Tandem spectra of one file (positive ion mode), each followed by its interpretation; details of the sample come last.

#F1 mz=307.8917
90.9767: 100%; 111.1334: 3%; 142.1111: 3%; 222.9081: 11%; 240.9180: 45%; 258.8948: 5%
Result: Likely inorganic or metal-containing ion. RT 17 s.

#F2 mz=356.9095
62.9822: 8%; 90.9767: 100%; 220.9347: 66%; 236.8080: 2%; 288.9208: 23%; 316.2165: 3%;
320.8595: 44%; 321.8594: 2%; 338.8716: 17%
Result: Likely inorganic or metal-containing ion. RT 17 s.

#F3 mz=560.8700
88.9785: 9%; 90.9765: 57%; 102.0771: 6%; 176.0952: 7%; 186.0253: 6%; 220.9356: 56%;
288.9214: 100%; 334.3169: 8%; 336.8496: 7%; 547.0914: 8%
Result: Likely inorganic or metal-containing ion. RT 17 s.

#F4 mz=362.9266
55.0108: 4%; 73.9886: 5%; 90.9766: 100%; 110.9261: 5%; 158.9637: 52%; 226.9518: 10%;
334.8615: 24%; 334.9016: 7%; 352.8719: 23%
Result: Likely inorganic or metal-containing ion. RT 17 s.

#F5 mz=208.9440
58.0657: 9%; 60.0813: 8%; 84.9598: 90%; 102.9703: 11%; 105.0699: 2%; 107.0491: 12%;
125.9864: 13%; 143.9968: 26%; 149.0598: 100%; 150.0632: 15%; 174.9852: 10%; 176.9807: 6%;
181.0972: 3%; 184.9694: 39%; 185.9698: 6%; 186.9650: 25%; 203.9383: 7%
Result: Likely inorganic or metal-containing ion. This scan alone may not settle the call. RT 18 s.

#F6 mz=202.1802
62.0605: 14% [C2H8NO+]; 84.9598: 4%; 85.0648: 3% [C5H9O+]; 85.8860: 1%; 101.9498: 2%; 102.0914: 59% [C5H12NO+];
103.8491: 1%; 123.1165: 2%; 156.9745: 2%; 179.0298: 2%; 185.0048: 2%; 189.0005: 12%;
202.1801: 100% [C11H24NO2+ precursor]
Result: Likely 4-Hydroxy-1-(2-hydroxyethyl)-2,2,6,6-tetramethylpiperidine, CC1(C)CC(O)CC(C)(C)N1CCO (C11H23NO2, [M+H]+). Class: Piperidines. RT 20 s.
Possible structures for C11H23NO2 [M+H]+ (probability): 4-Hydroxy-1-(2-hydroxyethyl)-2,2,6,6-tetramethylpiperidine, CC1(C)CC(O)CC(C)(C)N1CCO, p=0.76; 1-(2-hydroxyethyl)-2,2,5,6-tetramethylpiperidin-4-ol, CC1C(O)CC(C)(C)N(CCO)C1C, p=0.04; 1-(2-hydroxyethyl)-2,2,5,5-tetramethylpiperidin-4-ol, CC1(C)CN(CCO)C(C)(C)CC1O, p=0.04; none of these, p=0.16

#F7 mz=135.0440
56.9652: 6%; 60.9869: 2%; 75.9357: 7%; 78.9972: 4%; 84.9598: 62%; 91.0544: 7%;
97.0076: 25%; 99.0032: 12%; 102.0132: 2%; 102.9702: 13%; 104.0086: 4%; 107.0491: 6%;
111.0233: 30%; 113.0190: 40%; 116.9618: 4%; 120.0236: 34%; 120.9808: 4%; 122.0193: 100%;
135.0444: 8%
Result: Best ion formula, uncertain: C8H7O2+. This scan alone may not settle the call. Much of the strong signal is not assigned to this ion. RT 20 s.

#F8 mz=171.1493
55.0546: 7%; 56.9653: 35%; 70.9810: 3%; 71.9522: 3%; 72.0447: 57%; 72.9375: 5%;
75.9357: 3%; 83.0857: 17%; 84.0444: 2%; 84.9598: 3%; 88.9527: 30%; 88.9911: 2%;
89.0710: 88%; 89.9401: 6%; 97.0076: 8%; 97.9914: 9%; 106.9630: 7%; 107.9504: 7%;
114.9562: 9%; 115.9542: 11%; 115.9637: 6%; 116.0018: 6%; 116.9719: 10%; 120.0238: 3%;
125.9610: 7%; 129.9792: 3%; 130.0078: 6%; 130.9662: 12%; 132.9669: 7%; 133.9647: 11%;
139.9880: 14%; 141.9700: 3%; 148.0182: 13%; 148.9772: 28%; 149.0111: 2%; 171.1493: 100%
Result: C9H19N2O+; most likely C9H18N2O as [M+H]+. No structure assigned. RT 20 s.

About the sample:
Mass spectrometer: Q Exactive
Study design: Untargeted metabolomics of cheese-associated microbial cultures, including bacterial and fungal isolates grown alone and in co-culture with E. coli strains. The design includes monocultures and pairwise co-cultures plus solvent, wash and standard runs.
Method: C18 RP-UHPLC positive, Q Exactive
Run type: blank
Dataset: cheese cultures - Jan 2018
Keywords: cheese, bacteria, fungi, untargeted
